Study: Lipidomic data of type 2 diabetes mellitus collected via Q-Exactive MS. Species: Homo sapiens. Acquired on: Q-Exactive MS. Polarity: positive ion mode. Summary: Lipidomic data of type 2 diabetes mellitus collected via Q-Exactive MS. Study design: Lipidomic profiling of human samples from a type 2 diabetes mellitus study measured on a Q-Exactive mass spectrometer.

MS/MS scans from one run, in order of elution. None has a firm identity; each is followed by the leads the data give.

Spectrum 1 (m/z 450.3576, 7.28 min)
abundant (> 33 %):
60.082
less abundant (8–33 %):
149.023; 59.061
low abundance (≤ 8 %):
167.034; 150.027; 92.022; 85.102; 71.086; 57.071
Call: Tentative composition C27H48NO4+. Another ion of the same compound would help confirm this. Estimated probability 0.83.

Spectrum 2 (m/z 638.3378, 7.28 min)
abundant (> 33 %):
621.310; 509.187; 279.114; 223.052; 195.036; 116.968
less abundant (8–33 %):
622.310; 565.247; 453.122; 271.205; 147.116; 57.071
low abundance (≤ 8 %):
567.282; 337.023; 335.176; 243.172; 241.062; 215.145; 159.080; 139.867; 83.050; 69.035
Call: Peaks explained: 509.187 C25H35O7P2+, 223.052 C11H12O3P+. Composition C33H54NO7P2+; not identified further.

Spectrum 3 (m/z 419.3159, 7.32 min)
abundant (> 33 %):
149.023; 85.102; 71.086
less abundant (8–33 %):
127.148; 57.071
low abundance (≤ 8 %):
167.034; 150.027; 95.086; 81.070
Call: Peaks explained: 149.023 C8H5O3+, 85.102 C6H13+, 71.086 C5H11+. Likely formula C26H42O4 ([M+H]+, ion C26H43O4+). Likely class: Benzene and substituted derivatives. Estimated probability 0.98.
Possible structures for C26H42O4 [M+H]+ (probability): Diisononyl phthalate, CC(C)CCCCCCOC(=O)c1ccccc1C(=O)OCCCCCCC(C)C (30%); Bis(3,5,5-trimethylhexyl) phthalate, CC(CCOC(=O)c1ccccc1C(=O)OCCC(C)CC(C)(C)C)CC(C)(C)C (5%); bis(2,4-dimethylheptyl) benzene-1,2-dicarboxylate, CCCC(C)CC(C)COC(=O)c1ccccc1C(=O)OCC(C)CC(C)CCC (3%); not listed (62%)

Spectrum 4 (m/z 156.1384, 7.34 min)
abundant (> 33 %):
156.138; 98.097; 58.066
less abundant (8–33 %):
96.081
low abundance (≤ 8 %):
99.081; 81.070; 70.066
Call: Peaks explained: 98.097 C6H12N+, 58.066 C3H8N+. [M+H]+ of C9H17NO; best candidate, uncertain: Triacetonamine, CC1(C)CC(=O)CC(C)(C)N1. Estimated probability 0.66.
Possible structures for C9H17NO [M+H]+ (probability): Triacetonamine, CC1(C)CC(=O)CC(C)(C)N1 (66%); not listed (34%)

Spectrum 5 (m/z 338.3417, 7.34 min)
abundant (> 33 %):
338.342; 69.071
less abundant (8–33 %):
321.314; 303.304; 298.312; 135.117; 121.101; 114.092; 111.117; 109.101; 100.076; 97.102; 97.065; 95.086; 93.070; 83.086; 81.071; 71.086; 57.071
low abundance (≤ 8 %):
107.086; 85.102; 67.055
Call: Tentatively the lipid FA 22:1 amide (C22H43NO, [M+H]+). Estimated probability 0.57.

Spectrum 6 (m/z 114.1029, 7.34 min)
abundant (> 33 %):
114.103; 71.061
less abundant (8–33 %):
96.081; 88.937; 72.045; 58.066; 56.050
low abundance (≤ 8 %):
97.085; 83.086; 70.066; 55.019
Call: Main product ions: 71.061 C3H7N2+, 70.066 C4H8N+, 58.066 C3H8N+, 56.050 C3H6N+. Likely formula C5H11N3 ([M+H]+, ion C5H12N3+). Estimated probability 0.73.

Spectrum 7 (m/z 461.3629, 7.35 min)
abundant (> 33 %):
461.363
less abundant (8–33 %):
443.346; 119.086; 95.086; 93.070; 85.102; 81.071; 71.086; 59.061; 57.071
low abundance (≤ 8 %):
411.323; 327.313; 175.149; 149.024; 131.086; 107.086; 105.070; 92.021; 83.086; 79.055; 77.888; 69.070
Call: Assigned ions: 119.086 C9H11+, 95.086 C7H11+, 85.102 C6H13+, 81.071 C6H9+, 71.086 C5H11+, 57.071 C4H9+. Tentative composition C29H49O4+. Estimated probability 0.80.
Possible structures for C29H48O4 [M+H]+ (probability): CC(=O)OC1CCC2(C)C3CCC4(C)C(C(C)CCCC(C)C)CCC4C3CC(=O)C2(O)C1 (4%); CC(C)CCCC(C)C1CCC2C3=C(CCC21C)C1(C)CCC(OCCCO)CC1C(=O)O3 (3%); methyl 11-[5-(1-hydroxytridecyl)furan-2-yl]undec-10-ynoate, CCCCCCCCCCCCC(O)c1ccc(C#CCCCCCCCCC(=O)OC)o1 (3%); not listed (90%)

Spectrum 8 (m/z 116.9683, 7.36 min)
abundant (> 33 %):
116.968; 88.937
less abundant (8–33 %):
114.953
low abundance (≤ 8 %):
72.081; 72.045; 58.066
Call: Likely inorganic or metal-containing ion. Estimated probability 0.80.

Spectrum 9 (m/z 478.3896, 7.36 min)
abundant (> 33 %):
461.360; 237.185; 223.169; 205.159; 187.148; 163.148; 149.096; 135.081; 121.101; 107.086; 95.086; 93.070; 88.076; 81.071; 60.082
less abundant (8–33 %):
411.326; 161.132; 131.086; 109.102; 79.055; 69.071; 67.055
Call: Tentative composition C29H52NO4+. Estimated probability 0.52.

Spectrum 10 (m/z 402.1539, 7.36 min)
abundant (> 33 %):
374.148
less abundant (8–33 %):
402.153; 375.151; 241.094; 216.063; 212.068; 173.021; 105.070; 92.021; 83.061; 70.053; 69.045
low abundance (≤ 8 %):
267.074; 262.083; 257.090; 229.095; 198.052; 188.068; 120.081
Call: Low-mass fragments fit 105.070 C8H9+, 83.061 C4H7N2+, 69.045 C3H5N2+.

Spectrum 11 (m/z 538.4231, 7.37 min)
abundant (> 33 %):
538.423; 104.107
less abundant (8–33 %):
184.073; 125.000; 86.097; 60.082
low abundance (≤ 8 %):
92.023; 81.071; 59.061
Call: Likely formula C28H60NO6P ([M+H]+, ion C28H61NO6P+). Likely class: Glycerophospholipids. Estimated probability 0.87.

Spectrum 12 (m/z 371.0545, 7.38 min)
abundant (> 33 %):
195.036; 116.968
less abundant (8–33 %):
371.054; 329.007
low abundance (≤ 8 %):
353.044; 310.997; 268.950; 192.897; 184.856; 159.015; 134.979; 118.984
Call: Likely metal adduct ion. Estimated probability 0.78.

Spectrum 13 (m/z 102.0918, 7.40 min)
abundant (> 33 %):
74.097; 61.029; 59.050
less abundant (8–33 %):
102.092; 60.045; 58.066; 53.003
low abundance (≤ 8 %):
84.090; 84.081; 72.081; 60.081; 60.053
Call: Losses from the precursor: CO to 74.097, C3H6 to 60.045. Fragment formulas: 74.097 C4H12N+, 60.045 C2H6NO+, 59.050 C3H7O+, 58.066 C3H8N+. Tentative composition C5H12NO+. Estimated probability 0.90.

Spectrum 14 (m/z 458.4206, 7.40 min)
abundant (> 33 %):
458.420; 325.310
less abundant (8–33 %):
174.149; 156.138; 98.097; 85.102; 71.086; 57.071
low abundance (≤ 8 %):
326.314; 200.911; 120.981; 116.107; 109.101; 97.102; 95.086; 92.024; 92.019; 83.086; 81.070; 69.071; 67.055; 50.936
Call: Composition C27H56NO4+; not identified further. Estimated probability 0.98.

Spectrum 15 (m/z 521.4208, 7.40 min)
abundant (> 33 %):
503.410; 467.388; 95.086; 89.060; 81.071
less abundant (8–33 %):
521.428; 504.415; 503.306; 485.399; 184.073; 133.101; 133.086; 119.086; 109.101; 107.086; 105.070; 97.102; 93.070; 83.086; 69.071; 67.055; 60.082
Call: Low-mass fragments fit 95.086 C7H11+, 89.060 C4H9O2+, 81.071 C6H9+.

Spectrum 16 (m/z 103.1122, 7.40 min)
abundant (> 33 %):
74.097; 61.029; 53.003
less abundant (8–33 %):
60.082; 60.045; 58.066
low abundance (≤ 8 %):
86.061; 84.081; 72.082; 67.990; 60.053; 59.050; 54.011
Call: Low-mass fragments fit 74.097 C4H12N+, 72.082 C4H10N+.

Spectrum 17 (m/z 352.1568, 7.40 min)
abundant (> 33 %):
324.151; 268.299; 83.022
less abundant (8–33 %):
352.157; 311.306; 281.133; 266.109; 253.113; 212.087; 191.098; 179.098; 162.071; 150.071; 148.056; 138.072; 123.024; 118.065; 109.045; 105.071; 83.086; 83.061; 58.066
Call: Low-mass fragments fit 105.071 C8H9+, 83.086 C6H11+, 83.061 C4H7N2+.

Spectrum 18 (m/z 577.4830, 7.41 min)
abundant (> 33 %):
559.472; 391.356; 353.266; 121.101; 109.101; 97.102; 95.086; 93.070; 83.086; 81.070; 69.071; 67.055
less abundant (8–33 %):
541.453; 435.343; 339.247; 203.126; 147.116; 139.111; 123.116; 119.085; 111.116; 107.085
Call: Tentatively the lipid FA 36:3;O4 (C36H66O6, [M+H-H2O]+). Estimated probability 0.65.

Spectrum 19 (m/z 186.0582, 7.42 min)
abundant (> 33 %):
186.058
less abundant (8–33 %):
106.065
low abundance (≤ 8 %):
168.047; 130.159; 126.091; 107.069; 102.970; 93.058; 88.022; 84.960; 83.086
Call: Losses from the precursor: H2O to 168.047. Peaks explained: 168.047 C8H10NOS+, 106.065 C7H8N+, 88.022 C3H6NS+, 83.086 C6H11+. Tentative composition C8H12NO2S+. Estimated probability 0.62.

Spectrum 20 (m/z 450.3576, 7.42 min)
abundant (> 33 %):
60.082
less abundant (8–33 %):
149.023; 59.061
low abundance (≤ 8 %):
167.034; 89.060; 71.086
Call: Tentative composition C27H48NO4+. Another ion of the same compound would help confirm this. Estimated probability 0.86.

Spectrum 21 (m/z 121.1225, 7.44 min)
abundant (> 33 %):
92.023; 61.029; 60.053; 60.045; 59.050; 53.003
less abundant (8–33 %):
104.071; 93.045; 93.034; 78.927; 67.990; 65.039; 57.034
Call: No annotation.

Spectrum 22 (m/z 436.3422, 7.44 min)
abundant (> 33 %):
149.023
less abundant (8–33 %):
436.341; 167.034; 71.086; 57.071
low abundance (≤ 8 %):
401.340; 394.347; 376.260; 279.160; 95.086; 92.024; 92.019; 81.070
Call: Fragment formulas: 279.160 C16H23O4+, 167.034 C8H7O4+, 149.023 C8H5O3+, 71.086 C5H11+, 57.071 C4H9+. Likely formula C26H42O4 ([M+NH4]+, ion C26H46NO4+). Estimated probability 0.89.
Possible structures for C26H42O4 [M+NH4]+ (probability): Dinonyl phthalate, CCCCCCCCCOC(=O)c1ccccc1C(=O)OCCCCCCCCC (11%); Octyl decyl phthalate, CCCCCCCCCCOC(=O)c1ccccc1C(=O)OCCCCCCCC (5%); 1-O-heptyl 2-O-undecyl benzene-1,2-dicarboxylate, CCCCCCCCCCCOC(=O)c1ccccc1C(=O)OCCCCCCC (4%); bis(2-ethylheptyl) benzene-1,2-dicarboxylate, CCCCCC(CC)COC(=O)c1ccccc1C(=O)OCC(CC)CCCCC (3%); not listed (77%)
